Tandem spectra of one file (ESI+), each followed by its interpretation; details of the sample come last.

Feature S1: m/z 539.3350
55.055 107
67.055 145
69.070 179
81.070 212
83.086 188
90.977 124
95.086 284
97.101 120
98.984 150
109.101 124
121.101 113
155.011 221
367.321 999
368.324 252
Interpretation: A weak lead: LPG 20:1, C26H51O9P, [M+H]+. Retention 370 s.
Annotated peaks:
- 367.321 C23H43O3+
- 155.011 C3H8O5P+
- 109.101 C8H13+
- 98.984 H4O4P+
- 97.101 C7H13+
- 95.086 C7H11+
- 83.086 C6H11+
- 81.070 C6H9+
- 69.070 C5H9+
- 67.055 C5H7+
- 55.055 C4H7+

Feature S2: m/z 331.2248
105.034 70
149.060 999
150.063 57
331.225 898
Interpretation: Ion formula probably C19H32NaO3+. Another ion of the same compound would help confirm this. Retention 372 s.
Annotated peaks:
- 331.225 C19H32NaO3+ (precursor)
- 149.060 C9H9O2+
- 105.034 C7H5O+

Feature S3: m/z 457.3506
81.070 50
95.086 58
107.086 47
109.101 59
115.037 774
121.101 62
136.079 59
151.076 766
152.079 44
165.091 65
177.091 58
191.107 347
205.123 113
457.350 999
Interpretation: Low-mass fragments fit 165.091 C10H13O2+, 151.076 C9H11O2+, 109.101 C8H13+, 107.086 C8H11+, 95.086 C7H11+, 81.070 C6H9+. No confident formula. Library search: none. Retention 373 s.

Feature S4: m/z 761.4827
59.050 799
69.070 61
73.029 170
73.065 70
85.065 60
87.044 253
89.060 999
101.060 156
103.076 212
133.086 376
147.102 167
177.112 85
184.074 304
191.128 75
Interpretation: Low-mass fragments fit 147.102 C7H15O3+, 133.086 C6H13O3+, 103.076 C5H11O2+, 101.060 C5H9O2+, 89.060 C4H9O2+, 87.044 C4H7O2+, 85.065 C5H9O+, 73.065 C4H9O+, 73.029 C3H5O2+, 69.070 C5H9+, 59.050 C3H7O+. No confident formula. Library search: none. Retention 373 s.

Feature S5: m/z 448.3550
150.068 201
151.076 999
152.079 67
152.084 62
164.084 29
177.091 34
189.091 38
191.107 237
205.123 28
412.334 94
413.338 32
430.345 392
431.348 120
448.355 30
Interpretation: Losses from the precursor: H2O to 430.345. Low-mass fragments fit 151.076 C9H11O2+. Tentative formulas, best first: C24H51NO4P+, score 0.50; C26H46N3O3+, score 0.12. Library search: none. Retention 373 s.

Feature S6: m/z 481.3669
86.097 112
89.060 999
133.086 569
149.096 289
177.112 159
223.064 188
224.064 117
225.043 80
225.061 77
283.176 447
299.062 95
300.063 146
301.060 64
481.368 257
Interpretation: Low-mass fragments fit 149.096 C10H13O+, 133.086 C6H13O3+, 89.060 C4H9O2+, 86.097 C5H12N+. No confident formula. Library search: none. Retention 374 s.

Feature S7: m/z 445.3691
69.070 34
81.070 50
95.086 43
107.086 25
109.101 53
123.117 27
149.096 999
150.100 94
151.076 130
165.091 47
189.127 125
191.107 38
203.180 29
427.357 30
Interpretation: Ion formula probably C29H49O3+. Class: Prenol lipids. Retention 375 s.
Annotated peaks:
- 189.127 C13H17O+
- 165.091 C10H13O2+
- 151.076 C9H11O2+
- 149.096 C10H13O+
- 109.101 C8H13+
- 95.086 C7H11+
- 81.070 C6H9+

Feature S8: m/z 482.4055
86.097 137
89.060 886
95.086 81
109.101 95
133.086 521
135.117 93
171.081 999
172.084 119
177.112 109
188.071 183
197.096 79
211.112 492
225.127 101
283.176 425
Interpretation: C25H56NO7+; most likely C25H52O7 as [M+NH4]+. No structure assigned. Class: Organooxygen compounds. This scan alone may not settle the call. Retention 376 s.
Ranked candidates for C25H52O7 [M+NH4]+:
- CCCCCCCCCCCCCOCCOCCOCCOCCOCCOCCO 22%
- CCCCCCCCCCCC(C)OCCOCCOCCOCCOCCOCCO (in silico) 6%
- something else 72%
Annotated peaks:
- 283.176 C12H27O7+
- 135.117 C10H15+
- 109.101 C8H13+
- 95.086 C7H11+

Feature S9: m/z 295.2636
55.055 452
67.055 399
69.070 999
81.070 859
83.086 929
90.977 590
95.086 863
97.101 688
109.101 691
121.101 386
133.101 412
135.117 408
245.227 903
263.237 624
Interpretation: A weak lead: FA 18:1;O methyl ester, C19H36O3, [M+H-H2O]+. Retention 377 s.
Annotated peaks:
- 263.237 C18H31O+ (CH4O lost)
- 245.227 C18H29+ (CH6O2 lost)
- 135.117 C10H15+
- 133.101 C10H13+
- 109.101 C8H13+
- 97.101 C7H13+
- 95.086 C7H11+
- 83.086 C6H11+
- 81.070 C6H9+
- 69.070 C5H9+
- 67.055 C5H7+
- 55.055 C4H7+

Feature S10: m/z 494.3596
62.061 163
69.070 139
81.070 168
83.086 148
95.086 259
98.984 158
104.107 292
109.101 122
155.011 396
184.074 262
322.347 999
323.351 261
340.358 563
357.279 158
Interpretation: Ion formula probably C25H53NO6P+. Retention 377 s.
Annotated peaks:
- 357.279 C24H37O2+
- 340.358 C22H46NO+
- 322.347 C22H44N+
- 184.074 C5H15NO4P+
- 155.011 C3H8O5P+
- 109.101 C8H13+
- 104.107 C5H14NO+
- 98.984 H4O4P+
- 95.086 C7H11+
- 83.086 C6H11+
- 81.070 C6H9+
- 69.070 C5H9+
- 62.061 C2H8NO+

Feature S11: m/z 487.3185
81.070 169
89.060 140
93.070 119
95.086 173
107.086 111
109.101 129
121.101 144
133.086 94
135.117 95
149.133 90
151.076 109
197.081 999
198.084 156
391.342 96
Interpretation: Tentative formulas, best first: C26H48O6P+, score 0.56. The first would be C26H47O6P as [M+H]+. Under C26H48O6P+: assigned ions: 151.076 C9H11O2+, 149.133 C11H17+, 135.117 C10H15+, 109.101 C8H13+, 107.086 C8H11+, 95.086 C7H11+, 93.070 C7H9+, 81.070 C6H9+. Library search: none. Retention 379 s.

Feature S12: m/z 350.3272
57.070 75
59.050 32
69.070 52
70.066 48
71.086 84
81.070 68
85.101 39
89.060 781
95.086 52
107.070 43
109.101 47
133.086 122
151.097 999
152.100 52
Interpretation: [M+NH4]+ of C19H40O4; a weak lead is 2-[2-(2-tridecoxyethoxy)ethoxy]ethanol, CCCCCCCCCCCCCOCCOCCOCCO or something close to it. Class: Organooxygen compounds. Retention 380 s.
Ranked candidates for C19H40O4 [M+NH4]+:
- 2-[2-(2-tridecoxyethoxy)ethoxy]ethanol, CCCCCCCCCCCCCOCCOCCOCCO 56%
- 2-[2-[2-(11-methyldodecoxy)ethoxy]ethoxy]ethanol, CC(C)CCCCCCCCCCOCCOCCOCCO 7%
- something else 37%
Annotated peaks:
- 151.097 C6H15O4+
- 109.101 C8H13+
- 107.070 C4H11O3+
- 95.086 C7H11+
- 81.070 C6H9+
- 71.086 C5H11+
- 69.070 C5H9+
- 57.070 C4H9+

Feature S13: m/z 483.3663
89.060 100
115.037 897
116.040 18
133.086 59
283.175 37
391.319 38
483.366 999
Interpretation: C26H52NaO6+; most likely C26H52O6 as [M+Na]+. No structure assigned. Retention 380 s.
Annotated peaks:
- 483.366 C26H52NaO6+ (precursor)
- 391.319 C23H44NaO3+ (C3H8O3 lost)
- 115.037 C3H8NaO3+

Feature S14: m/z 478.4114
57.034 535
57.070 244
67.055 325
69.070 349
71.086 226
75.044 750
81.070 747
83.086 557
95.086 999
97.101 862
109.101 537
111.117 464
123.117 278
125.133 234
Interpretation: C26H56NO6+; most likely C26H52O6 as [M+NH4]+. No structure assigned. Another ion of the same compound would help confirm this. Retention 380 s.
Annotated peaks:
- 125.133 C9H17+
- 123.117 C9H15+
- 111.117 C8H15+
- 109.101 C8H13+
- 97.101 C7H13+
- 95.086 C7H11+
- 83.086 C6H11+
- 81.070 C6H9+
- 75.044 C3H7O2+
- 71.086 C5H11+
- 69.070 C5H9+
- 67.055 C5H7+
- 57.070 C4H9+
- 57.034 C3H5O+

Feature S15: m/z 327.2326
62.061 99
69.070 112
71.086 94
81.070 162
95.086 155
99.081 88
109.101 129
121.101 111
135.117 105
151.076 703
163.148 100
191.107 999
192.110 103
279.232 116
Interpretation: Tentative formulas, best first: C22H31O2+, score 0.87. Under C22H31O2+: assigned ions: 191.107 C12H15O2+, 163.148 C12H19+, 151.076 C9H11O2+, 135.117 C10H15+, 109.101 C8H13+, 99.081 C6H11O+, 95.086 C7H11+, 81.070 C6H9+, 71.086 C5H11+, 69.070 C5H9+. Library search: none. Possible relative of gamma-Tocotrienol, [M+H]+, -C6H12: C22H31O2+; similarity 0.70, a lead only. Retention 380 s.

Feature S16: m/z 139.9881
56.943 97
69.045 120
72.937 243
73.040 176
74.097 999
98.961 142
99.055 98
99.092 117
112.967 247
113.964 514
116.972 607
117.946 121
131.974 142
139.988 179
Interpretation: Likely inorganic or metal-containing ion. This scan alone may not settle the call. Retention 381 s.

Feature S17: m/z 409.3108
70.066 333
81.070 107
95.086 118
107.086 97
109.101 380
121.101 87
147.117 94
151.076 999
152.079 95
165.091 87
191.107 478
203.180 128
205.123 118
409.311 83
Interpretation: Low-mass fragments fit 165.091 C10H13O2+, 151.076 C9H11O2+, 147.117 C11H15+, 109.101 C8H13+, 107.086 C8H11+, 95.086 C7H11+, 81.070 C6H9+, 70.066 C4H8N+. No confident formula. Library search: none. Retention 381 s.

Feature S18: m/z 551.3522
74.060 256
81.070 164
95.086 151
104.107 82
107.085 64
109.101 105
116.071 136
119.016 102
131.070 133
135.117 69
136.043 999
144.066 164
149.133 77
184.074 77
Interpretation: Ion formula probably C30H51N2O5S+. Retention 381 s.
Annotated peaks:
- 149.133 C11H17+
- 144.066 C6H10NO3+
- 136.043 C4H10NO2S+
- 135.117 C10H15+
- 131.070 C6H11O3+
- 119.016 C4H7O2S+
- 116.071 C5H10NO2+
- 109.101 C8H13+
- 107.085 C8H11+
- 104.107 C5H14NO+
- 95.086 C7H11+
- 81.070 C6H9+
- 74.060 C3H8NO+

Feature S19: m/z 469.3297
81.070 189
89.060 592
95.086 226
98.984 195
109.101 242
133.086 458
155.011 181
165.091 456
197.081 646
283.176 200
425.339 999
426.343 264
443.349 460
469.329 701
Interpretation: C28H46NaO4+; most likely C28H46O4 as [M+Na]+. No structure assigned. Retention 382 s.
Annotated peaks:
- 469.329 C28H46NaO4+ (precursor)
- 425.339 C27H46NaO2+ (CO2 lost)
- 197.081 C10H13O4+
- 165.091 C10H13O2+
- 109.101 C8H13+
- 95.086 C7H11+
- 81.070 C6H9+

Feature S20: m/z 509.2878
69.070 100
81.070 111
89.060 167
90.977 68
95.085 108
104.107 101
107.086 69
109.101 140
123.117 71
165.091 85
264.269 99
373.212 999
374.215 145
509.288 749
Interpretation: The ion is C29H42NaO6+. Another ion of the same compound would help confirm this. Retention 382 s.

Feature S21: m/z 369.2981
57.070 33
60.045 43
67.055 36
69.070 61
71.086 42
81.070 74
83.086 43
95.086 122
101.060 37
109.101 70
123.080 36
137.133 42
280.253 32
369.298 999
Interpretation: C20H42NaO4+; most likely C20H42O4 as [M+Na]+. No structure assigned. Another ion of the same compound would help confirm this. Retention 383 s.
Annotated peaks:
- 369.298 C20H42NaO4+ (precursor)
- 137.133 C10H17+
- 123.080 C8H11O+
- 109.101 C8H13+
- 101.060 C5H9O2+
- 95.086 C7H11+
- 83.086 C6H11+
- 81.070 C6H9+
- 71.086 C5H11+
- 69.070 C5H9+
- 67.055 C5H7+
- 57.070 C4H9+

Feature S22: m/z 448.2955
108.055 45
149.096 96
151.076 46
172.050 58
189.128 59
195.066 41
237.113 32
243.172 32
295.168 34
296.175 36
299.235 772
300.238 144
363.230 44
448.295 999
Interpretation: Low-mass fragments fit 151.076 C9H11O2+, 149.096 C10H13O+. No confident formula. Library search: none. Retention 383 s.

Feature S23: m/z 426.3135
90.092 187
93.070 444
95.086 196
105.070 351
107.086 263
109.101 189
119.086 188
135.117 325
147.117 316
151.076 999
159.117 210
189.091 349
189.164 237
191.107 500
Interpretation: Low-mass fragments fit 159.117 C12H15+, 151.076 C9H11O2+, 147.117 C11H15+, 135.117 C10H15+, 119.086 C9H11+, 109.101 C8H13+, 107.086 C8H11+, 105.070 C8H9+, 95.086 C7H11+, 93.070 C7H9+, 90.092 C4H12NO+. Tentative formulas, best first: C24H45NO3P+, score 0.44. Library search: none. Retention 383 s.

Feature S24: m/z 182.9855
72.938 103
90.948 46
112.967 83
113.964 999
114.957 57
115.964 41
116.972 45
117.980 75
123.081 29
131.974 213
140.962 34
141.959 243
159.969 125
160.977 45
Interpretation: Likely inorganic or metal-containing ion. Retention 383 s.

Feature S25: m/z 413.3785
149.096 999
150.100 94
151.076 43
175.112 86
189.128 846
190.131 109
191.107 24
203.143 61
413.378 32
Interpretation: [M+H-H2O]+ of C29H50O2; a weak lead is alpha-Tocopherol, Cc1c(C)c2c(c(C)c1O)CCC(C)(CCCC(C)CCCC(C)CCCC(C)C)O2 or something close to it. Class: Prenol lipids. Retention 384 s.
Ranked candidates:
- alpha-Tocopherol, Cc1c(C)c2c(c(C)c1O)CCC(C)(CCCC(C)CCCC(C)CCCC(C)C)O2 as [M+H-H2O]+ 61%
- 2,5,7,8-tetramethyl-2-(4,8,12-trimethyltridecyl)chromene, Cc1cc(C)c2c(c1C)OC(C)(CCCC(C)CCCC(C)CCCC(C)C)C=C2 as [M+H]+ (in silico) 4%
- 2-hexadecyl-2,5,7,8-tetramethyl-3,4-dihydrochromen-6-ol, CCCCCCCCCCCCCCCCC1(C)CCc2c(C)c(O)c(C)c(C)c2O1 as [M+H-H2O]+ 3%
- Cc1cc(C)c2c(c1C)OC(C)(CCCC(C)CCCC(C)CCCC(C)C)C(O)C2 as [M+H-H2O]+ 3%
- Cc1c(C)c2c(c(C)c1O)CC(C)(CCCC(C)CCCC(C)CCCC(C)C)OC2 as [M+H-H2O]+ 3%
- something else 26%
Annotated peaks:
- 413.378 C29H49O+ (precursor)
- 203.143 C14H19O+
- 189.128 C13H17O+
- 175.112 C12H15O+
- 149.096 C10H13O+

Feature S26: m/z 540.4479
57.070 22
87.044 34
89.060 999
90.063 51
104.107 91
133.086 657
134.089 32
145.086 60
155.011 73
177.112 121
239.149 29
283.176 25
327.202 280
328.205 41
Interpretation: [M+NH4]+ of C28H58O8; a weak lead is CCCCCCCCCCCCCCOCCOCCOCCOCCOCCOCCOCCO or something close to it. Class: Organooxygen compounds. Retention 384 s.
Ranked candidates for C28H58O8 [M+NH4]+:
- CCCCCCCCCCCCCCOCCOCCOCCOCCOCCOCCOCCO 59%
- something else 41%
Annotated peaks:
- 327.202 C14H31O8+
- 145.086 C7H13O3+

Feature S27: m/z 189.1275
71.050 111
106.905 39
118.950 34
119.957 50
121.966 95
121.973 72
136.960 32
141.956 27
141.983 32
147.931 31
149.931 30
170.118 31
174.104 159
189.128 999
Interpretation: Ion formula probably C13H17O+. This scan alone may not settle the call. Retention 385 s.

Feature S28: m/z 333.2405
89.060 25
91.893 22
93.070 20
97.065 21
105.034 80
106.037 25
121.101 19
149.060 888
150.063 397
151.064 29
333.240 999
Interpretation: The ion is C19H34NaO3+. Another ion of the same compound would help confirm this. Retention 385 s.

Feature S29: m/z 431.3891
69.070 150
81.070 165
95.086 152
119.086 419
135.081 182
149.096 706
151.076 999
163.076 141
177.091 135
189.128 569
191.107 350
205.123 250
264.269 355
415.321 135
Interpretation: [M+H]+ of C29H50O2; a weak lead is alpha-Tocopherol, Cc1c(C)c2c(c(C)c1O)CCC(C)(CCCC(C)CCCC(C)CCCC(C)C)O2 or something close to it. Retention 386 s.
Ranked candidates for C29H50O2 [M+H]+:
- alpha-Tocopherol, Cc1c(C)c2c(c(C)c1O)CCC(C)(CCCC(C)CCCC(C)CCCC(C)C)O2 25%
- Cc1c(C)c2c(c(C)c1O)C(C)C(C)(CCCC(C)CCCC(C)CCCC(C)C)O2 (in silico) 4%
- C=C(c1c(C)c(O)c(C)c(C)c1O)C(C)CCCC(C)CCCC(C)CCCC(C)C 4%
- something else 67%
Annotated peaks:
- 205.123 C13H17O2+
- 191.107 C12H15O2+
- 189.128 C13H17O+
- 177.091 C11H13O2+
- 163.076 C10H11O2+
- 151.076 C9H11O2+
- 149.096 C10H13O+
- 135.081 C9H11O+
- 119.086 C9H11+
- 95.086 C7H11+
- 81.070 C6H9+
- 69.070 C5H9+

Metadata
Organism or sample type: Mus musculus
Instrument: Q Exactive
Material: feces
Method: C18 positive mode DDA Q Exactive
Data set: Maternal Infant Mouse Antibiotics
MassIVE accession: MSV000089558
